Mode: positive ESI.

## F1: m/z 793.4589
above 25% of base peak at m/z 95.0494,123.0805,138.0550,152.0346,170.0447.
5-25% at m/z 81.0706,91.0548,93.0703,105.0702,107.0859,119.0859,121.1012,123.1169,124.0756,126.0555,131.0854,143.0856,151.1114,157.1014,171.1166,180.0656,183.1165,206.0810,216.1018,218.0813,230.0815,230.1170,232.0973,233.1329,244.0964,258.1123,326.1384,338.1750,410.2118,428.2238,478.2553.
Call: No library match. No formula scored well. Small ions: 171.1166 C13H15+, 157.1014 C12H13+, 143.0856 C11H11+, 138.0550 C7H8NO2+, 131.0854 C10H11+, 126.0555 C6H8NO2+, 123.1169 C9H15+, 123.0805 C8H11O+, 121.1012 C9H13+, 119.0859 C9H11+, 107.0859 C8H11+, 105.0702 C8H9+, 95.0494 C6H7O+, 93.0703 C7H9+, 91.0548 C7H7+, 81.0706 C6H9+. Retention time: 5.8 min.

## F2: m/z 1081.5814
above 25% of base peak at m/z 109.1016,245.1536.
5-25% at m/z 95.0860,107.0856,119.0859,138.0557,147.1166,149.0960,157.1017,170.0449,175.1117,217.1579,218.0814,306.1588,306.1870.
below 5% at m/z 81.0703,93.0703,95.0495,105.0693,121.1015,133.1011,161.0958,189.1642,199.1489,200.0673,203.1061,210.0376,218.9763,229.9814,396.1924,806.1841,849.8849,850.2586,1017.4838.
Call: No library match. No formula scored well. Small ions: 157.1017 C12H13+, 147.1166 C11H15+, 138.0557 C7H8NO2+, 119.0859 C9H11+, 109.1016 C8H13+, 107.0856 C8H11+, 95.0860 C7H11+. Retention time: 5.8 min.

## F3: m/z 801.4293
above 25% of base peak at m/z 512.2980 [C28H43NNaO6+],663.3247 [C35H48N2NaO9+ (C9H14O lost)],801.4287 [C44H62N2NaO10+ (precursor)].
5-25% at m/z 201.0395 [C8H9O6+],290.1357 [C14H21NNaO4+],370.2349 [C21H33NNaO3+],468.2716 [C26H39NNaO5+],482.2876 [C27H41NNaO5+],494.2882,521.2618 [C28H38N2NaO6+],619.2985 [C33H44N2NaO8+ (C11H18O2 lost)],645.3150,650.4025.
below 5% at m/z 175.0243,200.0313,202.0476,214.0470,246.1098,260.1251,324.1200 [C17H19NNaO4+],352.1147 [C18H19NNaO5+],428.2389,440.2775,450.2615,504.2366,633.3156,783.4200.
Call: Likely Factumycin, CC=CC=CC1OC(O)(C(CC)C(=O)NCC=CC=C(C)C(OC)C(C)C(O)C(O)C=CC=CC=CC=C(C)C(=O)c2c(O)ccn(C)c2=O)CC(O)C1(C)C or a close isomer (C44H62N2O10, [M+Na]+). Likely class: Organooxygen compounds. Retention time: 5.8 min.
Ranked candidates for C44H62N2O10 [M+Na]+: Factumycin, CC=CC=CC1OC(O)(C(CC)C(=O)NCC=CC=C(C)C(OC)C(C)C(O)C(O)C=CC=CC=CC=C(C)C(=O)c2c(O)ccn(C)c2=O)CC(O)C1(C)C: 0.27 | other: 0.73

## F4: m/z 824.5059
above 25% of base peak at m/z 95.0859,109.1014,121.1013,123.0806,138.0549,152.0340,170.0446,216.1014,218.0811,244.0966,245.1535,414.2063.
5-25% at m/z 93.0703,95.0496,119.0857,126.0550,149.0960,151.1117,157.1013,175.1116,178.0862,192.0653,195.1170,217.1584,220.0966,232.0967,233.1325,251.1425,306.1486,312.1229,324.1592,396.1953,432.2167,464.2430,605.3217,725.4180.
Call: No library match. No formula scored well. Small ions: 157.1013 C12H13+, 126.0550 C6H8NO2+, 123.0806 C8H11O+, 121.1013 C9H13+, 119.0857 C9H11+, 109.1014 C8H13+, 95.0859 C7H11+, 95.0496 C6H7O+, 93.0703 C7H9+. Retention time: 5.8 min.

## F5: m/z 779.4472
above 25% of base peak at m/z 95.0496 [C6H7O+],123.0806 [C8H11O+],138.0549 [C7H8NO2+],152.0342 [C7H6NO3+],170.0447 [C7H8NO4+],216.1018 [C13H14NO2+],218.0810 [C12H12NO3+],244.0967 [C14H14NO3+],245.1534 [C16H21O2+],414.2059 [C27H28NO3+].
5-25% at m/z 81.0704 [C6H9+],93.0703 [C7H9+],95.0859 [C7H11+],105.0702 [C8H9+],109.1015 [C8H13+],119.0857 [C9H11+],121.1013 [C9H13+],123.1168 [C9H15+],126.0550 [C6H8NO2+],133.1011 [C10H13+],151.1117 [C10H15O+],157.1009 [C12H13+],178.0866 [C10H12NO2+],183.1167 [C14H15+],192.0653 [C10H10NO3+],195.1169 [C15H15+],206.0810 [C11H12NO3+],230.0811 [C13H12NO3+],232.0966 [C13H14NO3+],233.1321 [C18H17+],282.1120 [C17H16NO3+],312.1230 [C18H18NO4+],324.1595 [C20H22NO3+],396.1955 [C27H26NO2+],432.2162 [C27H30NO4+],464.2428 [C28H34NO5+].
Call: Likely Factumycin, CC=CC=CC1OC(O)(C(CC)C(=O)NCC=CC=C(C)C(OC)C(C)C(O)C(O)C=CC=CC=CC=C(C)C(=O)c2c(O)ccn(C)c2=O)CC(O)C1(C)C or a close isomer (C44H62N2O10, [M+H]+). Likely class: Organooxygen compounds. Retention time: 5.8 min.
Ranked candidates for C44H62N2O10 [M+H]+: Factumycin, CC=CC=CC1OC(O)(C(CC)C(=O)NCC=CC=C(C)C(OC)C(C)C(O)C(O)C=CC=CC=CC=C(C)C(=O)c2c(O)ccn(C)c2=O)CC(O)C1(C)C: 0.47 | other: 0.53

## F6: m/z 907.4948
above 25% of base peak at m/z 95.0860 [C7H11+],109.1015 [C8H13+],245.1535 [C16H21O2+].
5-25% at m/z 107.0859 [C8H11+],121.1013 [C9H13+],123.0807 [C8H11O+],133.1013 [C10H13+],138.0549 [C7H8NO2+],147.1168 [C11H15+],149.0961 [C10H13O+],170.0446 [C7H8NO4+],175.1119 [C12H15O+],189.1639 [C14H21+],217.1587 [C15H21O+],218.0811 [C12H12NO3+],244.0969 [C14H14NO3+].
below 5% at m/z 81.0705 [C6H9+],93.0705 [C7H9+],95.0497 [C6H7O+],119.0861 [C9H11+],147.0804,152.0342,157.1010,159.1171,161.0962 [C11H13O+],171.1170,192.0655,199.1478,203.1061 [C13H15O2+],216.1009,262.1798,312.1216,396.1957,414.2053,432.2154,464.2414.
Call: Tentative composition C50H71N2O13+. Retention time: 5.8 min.

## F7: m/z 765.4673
above 25% of base peak at m/z 121.1014 [C9H13+],123.0806 [C8H11O+],138.0550 [C7H8NO2+],152.0343 [C7H6NO3+],170.0448 [C7H8NO4+],216.1018 [C13H14NO2+],218.0811 [C12H12NO3+],244.0971 [C14H14NO3+].
5-25% at m/z 81.0706 [C6H9+],91.0547 [C7H7+],93.0704 [C7H9+],105.0702 [C8H9+],108.0811 [C7H10N+],119.0856 [C9H11+],126.0553 [C6H8NO2+],131.0856 [C10H11+],143.0856 [C11H11+],161.1328 [C12H17+],164.0703 [C9H10NO2+],178.0866 [C10H12NO2+],183.1169 [C14H15+],192.0656 [C10H10NO3+],195.1167 [C15H15+],206.0810 [C11H12NO3+],209.1324 [C16H17+],220.0975 [C12H14NO3+],230.0812 [C13H12NO3+],232.0968 [C13H14NO3+],233.1324 [C18H17+],270.1117 [C16H16NO3+],282.1111,312.1225 [C18H18NO4+],396.1950 [C27H26NO2+],414.2061 [C27H28NO3+],432.2185 [C27H30NO4+],464.2433 [C28H34NO5+].
Call: Tentative composition C44H65N2O9+. This ion alone may not settle the call. Retention time: 5.9 min.

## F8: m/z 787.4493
above 25% of base peak at m/z 636.4239,787.4490 [C44H64N2NaO9+ (precursor)].
5-25% at m/z 201.0394 [C8H9O6+],370.2376 [C23H32NO3+],414.2615 [C23H37NNaO4+].
below 5% at m/z 140.1418,174.0145,200.0323 [C9H7NNaO3+],202.0479 [C9H9NNaO3+],214.0483 [C10H9NNaO3+],273.9086,324.1221,352.1146 [C18H19NNaO5+],440.2831,487.7773,509.8789,521.2653,618.4167 [C39H56NO5+ (C5H8NNaO4 lost)],649.3045,769.4361.
Call: Tentative composition C44H64N2NaO9+. Retention time: 5.9 min.

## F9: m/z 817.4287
above 25% of base peak at m/z 817.4249 [C44H62N2NaO11+ (precursor)].
5-25% at m/z 201.0389 [C8H9O6+],444.2354 [C23H35NNaO6+],666.3992,679.3285 [C42H47O8+ (C2H15N2NaO3 lost)].
below 5% at m/z 216.9073,247.9793,284.2903,332.3734,364.1323,520.2281,649.3054.
Call: Tentative composition C44H62N2NaO11+. Retention time: 5.9 min.
Ranked candidates for C44H62N2O11 [M+Na]+: Heneicomycin, CC=CC=CC1OC(O)(C(CC)C(=O)NCC=CC=C(C)C(OC)C(C)C2OC(C=CC=CC=C(C)C(=O)c3c(O)ccn(C)c3=O)C(O)C2O)CC(O)C1(C)C: 0.40 | other: 0.60

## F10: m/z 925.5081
above 25% of base peak at m/z 95.0861 [C7H11+],109.1015 [C8H13+],245.1536 [C16H21O2+].
5-25% at m/z 93.0701 [C7H9+],107.0857 [C8H11+],119.0854 [C9H11+],121.1013 [C9H13+],123.0808 [C8H11O+],133.1008 [C10H13+],138.0550 [C7H8NO2+],149.0959 [C10H13O+],161.0957 [C11H13O+],170.0448 [C7H8NO4+],189.1637 [C14H21+],216.1012 [C13H14NO2+],217.1586 [C15H21O+],218.0807 [C12H12NO3+],244.0966 [C14H14NO3+],464.2424 [C28H34NO5+].
below 5% at m/z 81.0703,95.0494,105.0702,126.0547,145.1015,147.1165 [C11H15+],152.0342,159.1165,171.1170,175.1122 [C12H15O+],203.1059,235.1484,306.1460,306.1731,396.2000,414.2061 [C27H28NO3+],725.4253.
Call: Tentative composition C50H73N2O14+. Retention time: 5.9 min.

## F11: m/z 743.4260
above 25% of base peak at m/z 95.0860 [C7H11+],109.1014 [C8H13+],217.1586 [C15H21O+],245.1534 [C16H21O2+].
5-25% at m/z 93.0703 [C7H9+],95.0496 [C6H7O+],107.0858 [C8H11+],119.0857 [C9H11+],121.1013 [C9H13+],123.0806 [C8H11O+],133.1012 [C10H13+],138.0549 [C7H8NO2+],147.1167 [C11H15+],149.0961 [C10H13O+],161.0959 [C11H13O+],170.0447 [C7H8NO4+],175.1116 [C12H15O+],189.1637 [C14H21+],199.1480 [C15H19+],203.1065 [C13H15O2+],218.0811 [C12H12NO3+].
below 5% at m/z 81.0704 [C6H9+],105.0702,143.0855,145.1010,147.0803,152.0342,157.1012 [C12H13+],159.1168,171.1168,189.0909,189.1274,216.1004,244.0965 [C14H14NO3+],396.1948,414.2057.
Call: Tentative composition C44H59N2O8+. This ion alone may not settle the call. Retention time: 5.9 min.

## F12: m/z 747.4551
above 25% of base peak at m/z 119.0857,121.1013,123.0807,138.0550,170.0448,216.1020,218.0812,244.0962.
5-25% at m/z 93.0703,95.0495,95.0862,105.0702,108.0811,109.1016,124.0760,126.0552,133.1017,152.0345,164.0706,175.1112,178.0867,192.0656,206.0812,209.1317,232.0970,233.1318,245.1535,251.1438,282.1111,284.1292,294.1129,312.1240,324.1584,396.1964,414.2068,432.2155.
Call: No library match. No formula scored well. Small ions: 138.0550 C7H8NO2+, 133.1017 C10H13+, 126.0552 C6H8NO2+, 124.0760 C7H10NO+, 123.0807 C8H11O+, 121.1013 C9H13+, 119.0857 C9H11+, 109.1016 C8H13+, 108.0811 C7H10N+, 105.0702 C8H9+, 95.0862 C7H11+, 95.0495 C6H7O+, 93.0703 C7H9+. Retention time: 5.9 min.

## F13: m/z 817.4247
above 25% of base peak at m/z 817.4249 [C44H62N2NaO11+ (precursor)].
5-25% at m/z 201.0405 [C8H9O6+],444.2323,537.2492 [C31H37O8+],638.3704 [C37H52NO8+ (C7H10NNaO3 lost)],649.3029 [C37H45O10+ (C7H17N2NaO lost)],666.3974,679.3345,789.4070 [C43H60NNaO11+•].
below 5% at m/z 121.9512,635.2699.
Call: Tentative composition C44H62N2NaO11+. Retention time: 5.9 min.
Ranked candidates for C44H62N2O11 [M+Na]+: Heneicomycin, CC=CC=CC1OC(O)(C(CC)C(=O)NCC=CC=C(C)C(OC)C(C)C2OC(C=CC=CC=C(C)C(=O)c3c(O)ccn(C)c3=O)C(O)C2O)CC(O)C1(C)C: 0.40 | other: 0.60

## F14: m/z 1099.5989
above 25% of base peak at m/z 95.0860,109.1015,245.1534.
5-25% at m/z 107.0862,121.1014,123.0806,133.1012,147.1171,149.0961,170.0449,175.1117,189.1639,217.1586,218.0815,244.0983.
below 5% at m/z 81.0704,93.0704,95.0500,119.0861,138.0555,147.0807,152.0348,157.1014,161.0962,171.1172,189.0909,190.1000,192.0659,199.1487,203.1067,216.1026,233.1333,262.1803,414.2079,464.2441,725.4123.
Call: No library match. No formula scored well. Small ions: 147.1171 C11H15+, 133.1012 C10H13+, 123.0806 C8H11O+, 121.1014 C9H13+, 109.1015 C8H13+, 107.0862 C8H11+, 95.0860 C7H11+. Retention time: 5.9 min.

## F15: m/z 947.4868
above 25% of base peak at m/z 947.4857 [C50H72N2NaO14+ (precursor)].
5-25% at m/z 201.0403 [C8H9O6+],352.1173,504.2370,521.2605,536.3311,785.4300 [C47H61O10+ (C3H11N2NaO4 lost)],796.4628,929.4733 [C50H70N2NaO13+ (H2O lost)].
below 5% at m/z 169.0483,200.0309 [C8H8O6+•],202.0489,214.0485 [C10H9NNaO3+],222.2774,232.1308 [C12H19NNaO2+],246.9455 [C3N2NaO10+],294.1106 [C16H17NNaO3+],324.1220,328.1891 [C18H27NNaO3+],350.0105 [C12H9NNaO10+],364.1483,392.2214,535.3270,614.3868.
Call: Ion C50H72N2NaO14+, likely [M+Na]+ of C50H72N2O14; structure open. Retention time: 5.9 min.

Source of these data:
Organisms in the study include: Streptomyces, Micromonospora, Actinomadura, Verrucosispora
Acquired on: Q Exactive
Preparation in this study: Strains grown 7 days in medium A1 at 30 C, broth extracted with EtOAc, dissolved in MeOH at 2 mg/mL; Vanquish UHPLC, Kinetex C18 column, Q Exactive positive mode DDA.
Run details: time: 7 days; strain: PTE-080; medium: medium A1; material: bacterial culture crude extract; extract: ethyl acetate; method: Q Exactive, C18, positive mode
Data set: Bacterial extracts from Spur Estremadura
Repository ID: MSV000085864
